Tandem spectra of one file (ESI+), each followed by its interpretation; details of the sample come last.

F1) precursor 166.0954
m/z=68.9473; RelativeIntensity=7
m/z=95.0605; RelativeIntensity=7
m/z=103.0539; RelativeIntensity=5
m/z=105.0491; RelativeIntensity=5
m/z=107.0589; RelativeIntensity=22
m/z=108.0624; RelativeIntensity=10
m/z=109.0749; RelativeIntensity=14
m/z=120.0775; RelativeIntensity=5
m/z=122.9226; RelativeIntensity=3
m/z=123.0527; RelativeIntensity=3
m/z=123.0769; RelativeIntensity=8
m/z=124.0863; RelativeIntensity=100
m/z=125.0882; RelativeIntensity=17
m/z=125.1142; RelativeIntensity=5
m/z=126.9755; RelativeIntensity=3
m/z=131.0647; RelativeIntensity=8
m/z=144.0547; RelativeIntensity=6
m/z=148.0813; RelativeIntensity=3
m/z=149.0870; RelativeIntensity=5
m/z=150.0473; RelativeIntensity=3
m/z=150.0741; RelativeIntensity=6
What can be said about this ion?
Mass differences fit C2H2O to 124.0863. Formula candidates: C8H12N3O+ (39% of fragment height). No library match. Retention 769 s.

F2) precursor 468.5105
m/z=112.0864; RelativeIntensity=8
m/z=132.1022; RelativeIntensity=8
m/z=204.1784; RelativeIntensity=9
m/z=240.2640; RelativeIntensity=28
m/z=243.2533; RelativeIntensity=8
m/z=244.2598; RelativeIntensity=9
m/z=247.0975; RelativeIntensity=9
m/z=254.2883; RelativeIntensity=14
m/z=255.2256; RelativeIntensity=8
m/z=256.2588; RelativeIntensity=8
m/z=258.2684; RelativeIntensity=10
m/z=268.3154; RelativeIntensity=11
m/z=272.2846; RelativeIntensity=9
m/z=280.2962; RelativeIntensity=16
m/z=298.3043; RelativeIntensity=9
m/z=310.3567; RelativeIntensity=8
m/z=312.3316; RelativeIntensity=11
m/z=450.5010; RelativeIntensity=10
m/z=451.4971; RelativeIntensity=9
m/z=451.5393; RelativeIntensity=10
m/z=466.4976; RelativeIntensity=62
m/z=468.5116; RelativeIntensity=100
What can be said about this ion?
Mass differences fit H2O to 450.5010. Tentative composition C31H66NO+. Retention 776 s.

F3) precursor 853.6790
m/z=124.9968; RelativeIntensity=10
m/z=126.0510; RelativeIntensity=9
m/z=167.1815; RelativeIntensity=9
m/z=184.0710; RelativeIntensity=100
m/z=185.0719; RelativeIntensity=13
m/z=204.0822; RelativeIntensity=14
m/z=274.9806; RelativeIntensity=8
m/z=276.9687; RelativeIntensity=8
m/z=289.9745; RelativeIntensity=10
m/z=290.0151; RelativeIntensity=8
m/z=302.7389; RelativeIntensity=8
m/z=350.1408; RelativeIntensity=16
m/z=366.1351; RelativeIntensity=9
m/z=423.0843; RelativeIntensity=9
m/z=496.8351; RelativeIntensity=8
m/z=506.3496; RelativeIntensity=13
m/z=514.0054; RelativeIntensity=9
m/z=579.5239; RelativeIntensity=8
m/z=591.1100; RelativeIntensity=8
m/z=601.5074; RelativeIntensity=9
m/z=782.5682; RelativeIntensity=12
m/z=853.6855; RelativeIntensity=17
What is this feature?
Tentative composition C49H94N2O7P+. This scan alone may not settle the call. Retention 797 s.

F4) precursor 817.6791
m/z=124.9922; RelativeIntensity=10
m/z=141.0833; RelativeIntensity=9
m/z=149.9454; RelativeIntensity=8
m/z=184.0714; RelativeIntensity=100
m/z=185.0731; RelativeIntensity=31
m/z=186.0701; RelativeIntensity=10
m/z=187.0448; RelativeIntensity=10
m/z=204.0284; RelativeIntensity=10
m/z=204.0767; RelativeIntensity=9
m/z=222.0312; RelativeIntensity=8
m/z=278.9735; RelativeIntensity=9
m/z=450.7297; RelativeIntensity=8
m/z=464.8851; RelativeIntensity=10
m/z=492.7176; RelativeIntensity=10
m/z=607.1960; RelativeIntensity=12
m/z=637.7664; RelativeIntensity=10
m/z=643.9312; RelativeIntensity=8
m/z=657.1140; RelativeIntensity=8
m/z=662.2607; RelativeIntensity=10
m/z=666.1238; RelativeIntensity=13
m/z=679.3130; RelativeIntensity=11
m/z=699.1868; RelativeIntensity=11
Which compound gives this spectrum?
Tentative composition C46H94N2O7P+. This scan alone may not settle the call. Retention 806 s.

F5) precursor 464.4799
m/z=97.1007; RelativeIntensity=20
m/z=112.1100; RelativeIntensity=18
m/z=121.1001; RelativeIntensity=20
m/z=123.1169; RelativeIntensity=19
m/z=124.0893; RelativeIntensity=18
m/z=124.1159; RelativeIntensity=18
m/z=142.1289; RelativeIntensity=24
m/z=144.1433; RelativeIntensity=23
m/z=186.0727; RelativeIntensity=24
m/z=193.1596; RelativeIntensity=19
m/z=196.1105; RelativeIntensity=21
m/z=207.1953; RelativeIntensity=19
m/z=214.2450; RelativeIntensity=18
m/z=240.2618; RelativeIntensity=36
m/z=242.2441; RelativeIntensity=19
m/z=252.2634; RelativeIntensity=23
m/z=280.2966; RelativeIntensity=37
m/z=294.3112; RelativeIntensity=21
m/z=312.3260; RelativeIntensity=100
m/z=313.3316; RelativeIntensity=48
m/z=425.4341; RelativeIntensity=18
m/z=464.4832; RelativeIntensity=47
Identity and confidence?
Fragments with one fitting formula: 123.1169 C9H15+, 121.1001 C9H13+, 97.1007 C7H13+. No formula scored well. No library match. Retention 767 s.

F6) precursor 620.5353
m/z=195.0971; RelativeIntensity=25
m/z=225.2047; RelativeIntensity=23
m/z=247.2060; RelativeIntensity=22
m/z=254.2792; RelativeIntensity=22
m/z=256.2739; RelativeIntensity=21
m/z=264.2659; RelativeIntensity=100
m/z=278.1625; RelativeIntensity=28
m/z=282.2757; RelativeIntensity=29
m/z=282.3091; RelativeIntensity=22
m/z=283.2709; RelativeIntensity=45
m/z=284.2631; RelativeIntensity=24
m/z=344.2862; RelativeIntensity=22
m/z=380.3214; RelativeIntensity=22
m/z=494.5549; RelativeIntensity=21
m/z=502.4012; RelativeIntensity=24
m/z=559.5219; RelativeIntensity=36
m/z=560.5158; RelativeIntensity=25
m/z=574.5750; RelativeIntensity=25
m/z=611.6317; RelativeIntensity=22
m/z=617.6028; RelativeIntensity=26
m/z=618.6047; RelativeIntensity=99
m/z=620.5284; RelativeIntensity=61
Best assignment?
Mass differences fit C2H4O2 to 560.5158. No formula scored well. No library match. Retention 747 s.

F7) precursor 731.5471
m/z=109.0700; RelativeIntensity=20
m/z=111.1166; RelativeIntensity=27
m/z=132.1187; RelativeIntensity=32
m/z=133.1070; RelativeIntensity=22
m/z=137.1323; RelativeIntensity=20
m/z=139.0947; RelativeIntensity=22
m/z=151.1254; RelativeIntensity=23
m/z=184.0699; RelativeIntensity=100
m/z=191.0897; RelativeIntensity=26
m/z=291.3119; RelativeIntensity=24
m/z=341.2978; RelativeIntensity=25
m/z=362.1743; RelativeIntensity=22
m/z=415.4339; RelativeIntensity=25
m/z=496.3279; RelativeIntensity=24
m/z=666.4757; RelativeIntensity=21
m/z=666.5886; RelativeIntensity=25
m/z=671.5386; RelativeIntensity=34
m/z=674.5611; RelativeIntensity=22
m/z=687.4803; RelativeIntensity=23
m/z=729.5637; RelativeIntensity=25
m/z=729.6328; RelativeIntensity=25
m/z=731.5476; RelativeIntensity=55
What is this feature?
Fragments with one fitting formula: 137.1323 C10H17+, 111.1166 C8H15+. No formula scored well. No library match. Retention 706 s.

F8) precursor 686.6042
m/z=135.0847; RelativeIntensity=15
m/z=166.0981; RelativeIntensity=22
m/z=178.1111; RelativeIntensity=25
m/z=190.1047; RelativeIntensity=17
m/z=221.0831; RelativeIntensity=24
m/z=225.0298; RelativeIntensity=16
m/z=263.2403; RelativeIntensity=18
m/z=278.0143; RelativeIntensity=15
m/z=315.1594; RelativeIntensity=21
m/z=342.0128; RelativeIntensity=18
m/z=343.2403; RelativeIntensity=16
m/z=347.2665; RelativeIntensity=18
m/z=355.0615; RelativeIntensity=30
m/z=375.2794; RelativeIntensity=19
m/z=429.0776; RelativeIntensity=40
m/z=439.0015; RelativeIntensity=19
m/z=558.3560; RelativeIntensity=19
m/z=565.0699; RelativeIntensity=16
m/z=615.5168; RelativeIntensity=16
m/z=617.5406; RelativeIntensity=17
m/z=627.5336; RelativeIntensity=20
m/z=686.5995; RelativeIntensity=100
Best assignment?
Mass differences fit C3H9N to 627.5336. Tentative composition C42H81NNaO4+. Another ion of the same compound would help confirm this. Retention 726 s.

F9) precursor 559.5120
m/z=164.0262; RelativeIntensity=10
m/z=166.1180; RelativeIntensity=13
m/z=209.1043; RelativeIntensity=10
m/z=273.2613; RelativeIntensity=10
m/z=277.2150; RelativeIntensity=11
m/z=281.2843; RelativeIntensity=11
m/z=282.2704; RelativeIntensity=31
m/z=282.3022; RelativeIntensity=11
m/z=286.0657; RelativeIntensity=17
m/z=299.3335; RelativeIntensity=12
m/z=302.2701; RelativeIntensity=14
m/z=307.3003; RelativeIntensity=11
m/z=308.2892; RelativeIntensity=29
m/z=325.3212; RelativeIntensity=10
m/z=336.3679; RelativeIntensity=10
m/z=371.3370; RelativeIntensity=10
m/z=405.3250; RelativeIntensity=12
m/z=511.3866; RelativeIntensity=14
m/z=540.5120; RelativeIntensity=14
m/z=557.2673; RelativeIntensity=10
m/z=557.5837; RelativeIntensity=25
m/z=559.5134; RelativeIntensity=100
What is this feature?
No formula scored well. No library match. Retention 755 s.

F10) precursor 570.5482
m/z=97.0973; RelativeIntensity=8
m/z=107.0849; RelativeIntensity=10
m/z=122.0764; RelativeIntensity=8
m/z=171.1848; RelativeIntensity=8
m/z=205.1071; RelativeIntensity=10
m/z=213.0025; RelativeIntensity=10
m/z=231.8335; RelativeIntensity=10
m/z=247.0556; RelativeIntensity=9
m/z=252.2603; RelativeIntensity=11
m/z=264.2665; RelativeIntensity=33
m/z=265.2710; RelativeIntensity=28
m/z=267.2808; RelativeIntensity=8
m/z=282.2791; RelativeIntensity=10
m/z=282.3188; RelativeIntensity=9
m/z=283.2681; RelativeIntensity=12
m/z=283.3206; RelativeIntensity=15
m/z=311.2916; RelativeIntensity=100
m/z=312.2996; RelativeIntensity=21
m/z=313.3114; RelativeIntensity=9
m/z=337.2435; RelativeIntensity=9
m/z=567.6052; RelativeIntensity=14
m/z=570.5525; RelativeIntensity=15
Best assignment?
Fragments with one fitting formula: 171.1848 C10H23N2+, 107.0849 C8H11+. No formula scored well. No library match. Retention 762 s.

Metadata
Study organism: Homo sapiens
Instrument: maXis
Study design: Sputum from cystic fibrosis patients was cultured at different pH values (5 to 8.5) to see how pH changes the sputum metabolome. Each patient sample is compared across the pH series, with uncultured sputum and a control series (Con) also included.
Run details: dose: pH 5.5
Dataset: WinCF pH Experiment Dec 2015
Keywords: Cystic Fibrosis
Repository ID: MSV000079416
